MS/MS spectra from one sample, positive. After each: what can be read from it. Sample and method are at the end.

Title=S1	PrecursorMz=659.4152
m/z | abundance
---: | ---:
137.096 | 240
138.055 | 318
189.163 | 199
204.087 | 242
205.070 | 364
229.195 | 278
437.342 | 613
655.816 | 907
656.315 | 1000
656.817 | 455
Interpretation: Best ion formula, uncertain: C38H59O9+. Some main peaks are unassigned, so the spectrum may be mixed. Retention time: 469 s.

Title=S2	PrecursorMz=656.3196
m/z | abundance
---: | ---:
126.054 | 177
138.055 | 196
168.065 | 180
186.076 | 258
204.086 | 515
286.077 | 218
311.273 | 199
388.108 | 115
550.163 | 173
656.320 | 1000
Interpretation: No confident formula. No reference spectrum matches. Retention time: 475 s.

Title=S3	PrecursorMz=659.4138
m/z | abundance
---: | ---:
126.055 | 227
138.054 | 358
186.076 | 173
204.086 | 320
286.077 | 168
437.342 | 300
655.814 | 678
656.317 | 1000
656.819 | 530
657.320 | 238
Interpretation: Best ion formula, uncertain: C38H59O9+. Some main peaks are unassigned, so the spectrum may be mixed. Retention time: 471 s.

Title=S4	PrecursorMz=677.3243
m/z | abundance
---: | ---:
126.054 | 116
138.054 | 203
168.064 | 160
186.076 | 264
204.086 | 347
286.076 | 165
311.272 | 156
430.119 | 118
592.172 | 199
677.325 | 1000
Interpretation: Best ion formula, uncertain: C34H49N2O12+. Retention time: 498 s.
Peak formulas, by exact mass: 126.054 C6H8NO2+ | 138.054 C7H8NO2+ | 168.064 C8H10NO3+ | 186.076 C8H12NO4+ | 204.086 C8H14NO5+ | 286.076 C8H16NO10+ | 311.272 C23H35+ | 430.119 C17H22N2O11+• | 677.325 C34H49N2O12+ (precursor)

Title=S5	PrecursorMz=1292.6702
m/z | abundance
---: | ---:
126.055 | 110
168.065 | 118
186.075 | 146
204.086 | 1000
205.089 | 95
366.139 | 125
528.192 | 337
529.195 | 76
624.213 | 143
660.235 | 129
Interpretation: Likely formula C61H98N2O26 ([M+NH4]+, ion C61H102N3O26+). Retention time: 487 s.
Peak formulas, by exact mass: 126.055 C6H8NO2+ | 168.065 C8H10NO3+ | 186.075 C8H12NO4+ | 204.086 C8H14NO5+ | 366.139 C14H24NO10+

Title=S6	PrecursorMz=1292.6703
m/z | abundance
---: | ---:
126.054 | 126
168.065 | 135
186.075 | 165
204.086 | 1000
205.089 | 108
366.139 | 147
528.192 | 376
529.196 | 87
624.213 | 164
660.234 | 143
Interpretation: Likely formula C61H98N2O26 ([M+NH4]+, ion C61H102N3O26+). Retention time: 475 s.
Peak formulas, by exact mass: 126.054 C6H8NO2+ | 168.065 C8H10NO3+ | 186.075 C8H12NO4+ | 204.086 C8H14NO5+ | 366.139 C14H24NO10+

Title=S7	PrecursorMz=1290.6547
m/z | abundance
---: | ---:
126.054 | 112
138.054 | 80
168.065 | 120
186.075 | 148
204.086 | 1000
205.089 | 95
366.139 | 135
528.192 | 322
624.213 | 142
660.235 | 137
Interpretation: Likely Sarasinoside A1, CC(=O)NC1C(OC2COC(OC3CCC4(C)C5=C(CCC4C3(C)C)C3CCC(C(C)CC(=O)C=C(C)C)C3(C)CC5)C(OC3OC(COC4OC(CO)C(O)C(O)C4OC4OC(CO)C(O)C(O)C4O)C(O)C(O)C3NC(C)=O)C2O)OC(CO)C(O)C1O or a close isomer (C62H100N2O26, [M+H]+). What was isolated is the M+1 isotope of that ion. Retention time: 470 s.

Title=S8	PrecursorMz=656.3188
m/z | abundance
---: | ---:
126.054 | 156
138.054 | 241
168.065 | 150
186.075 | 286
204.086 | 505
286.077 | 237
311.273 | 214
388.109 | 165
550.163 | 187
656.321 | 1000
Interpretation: No confident formula. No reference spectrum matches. Retention time: 489 s.

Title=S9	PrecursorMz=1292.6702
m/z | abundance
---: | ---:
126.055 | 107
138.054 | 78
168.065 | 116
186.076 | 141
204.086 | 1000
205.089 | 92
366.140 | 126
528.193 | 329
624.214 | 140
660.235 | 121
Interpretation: Likely formula C61H98N2O26 ([M+NH4]+, ion C61H102N3O26+). Retention time: 477 s.
Peak formulas, by exact mass: 126.055 C6H8NO2+ | 138.054 C7H8NO2+ | 168.065 C8H10NO3+ | 186.076 C8H12NO4+ | 204.086 C8H14NO5+ | 366.140 C14H24NO10+

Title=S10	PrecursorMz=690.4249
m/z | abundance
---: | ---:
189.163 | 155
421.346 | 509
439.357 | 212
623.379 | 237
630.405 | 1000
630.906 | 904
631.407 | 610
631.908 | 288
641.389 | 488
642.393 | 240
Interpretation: Precursor loses C2H4O2 to 630.405. No confident formula. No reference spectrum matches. Retention time: 491 s.

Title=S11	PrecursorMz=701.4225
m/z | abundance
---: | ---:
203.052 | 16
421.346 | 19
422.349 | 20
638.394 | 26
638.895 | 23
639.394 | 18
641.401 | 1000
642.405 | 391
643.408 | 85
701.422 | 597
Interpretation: Likely formula C38H62O10 ([M+Na]+, ion C38H62NaO10+). Retention time: 491 s.
Peak formulas, by exact mass: 641.401 C36H58NaO8+ | 701.422 C38H62NaO10+ (precursor)

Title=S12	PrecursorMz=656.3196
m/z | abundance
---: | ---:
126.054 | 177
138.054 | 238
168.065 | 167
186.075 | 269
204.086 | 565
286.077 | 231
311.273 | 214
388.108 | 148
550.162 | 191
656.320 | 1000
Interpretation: No confident formula. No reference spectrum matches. Retention time: 485 s.

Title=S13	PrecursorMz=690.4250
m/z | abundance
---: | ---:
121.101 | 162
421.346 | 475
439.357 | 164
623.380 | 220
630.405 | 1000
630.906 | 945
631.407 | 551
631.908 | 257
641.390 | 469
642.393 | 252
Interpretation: Precursor loses C2H4O2 to 630.405. By mass alone: 121.101 C9H13+. No confident formula. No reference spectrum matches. Retention time: 493 s.

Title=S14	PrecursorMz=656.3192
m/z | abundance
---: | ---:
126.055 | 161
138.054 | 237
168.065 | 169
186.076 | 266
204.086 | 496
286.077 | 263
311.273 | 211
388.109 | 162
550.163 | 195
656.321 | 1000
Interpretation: No confident formula. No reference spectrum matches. Retention time: 487 s.

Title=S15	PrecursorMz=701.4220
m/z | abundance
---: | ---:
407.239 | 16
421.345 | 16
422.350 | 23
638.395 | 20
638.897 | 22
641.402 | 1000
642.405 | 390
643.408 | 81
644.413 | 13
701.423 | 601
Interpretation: Likely formula C38H62O10 ([M+Na]+, ion C38H62NaO10+). Retention time: 490 s.

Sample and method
Organism: Melophlus (sponge)
This injection: setting: Guam; method: C18 reversed phase, positive ESI, Bruker ImpactII Qq-TOF; material: frozen sponge tissue; extract: dichloromethane-methanol (1:1)
Dataset: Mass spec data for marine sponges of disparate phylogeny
Keywords: Marine sponge, Natural products
